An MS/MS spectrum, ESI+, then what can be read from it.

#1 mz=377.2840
{"peaks": [[81.070,63,"C6H9+"],[83.086,77,"C6H11+"],[93.070,46,"C7H9+"],[95.086,56,"C7H11+"],[119.086,62,"C9H11+"],[121.101,55,"C9H13+"],[133.101,56,"C10H13+"],[145.101,51,"C11H13+"],[157.102,100,"C12H13+"],[159.118,74,"C12H15+"]]}
Annotation: Ion C27H37O+, likely [M+H-2H2O]+ of C27H40O3; structure open. Class: Steroids and steroid derivatives. Retention 1226 s.
Ranked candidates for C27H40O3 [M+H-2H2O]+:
- 0.46 Calcipotriol, C=C1C(=CC=C2CCCC3(C)C2CCC3C(C)C=CC(O)C2CC2)CC(O)CC1O
- 0.54 none of these

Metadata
Organism: Fusarium culmorum
MS platform: Q-Exactive
Preparation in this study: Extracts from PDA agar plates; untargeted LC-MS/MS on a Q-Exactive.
Medium: PDA agar
Treatment: monoculture
Dataset: Fusarium - Serratia Interaction
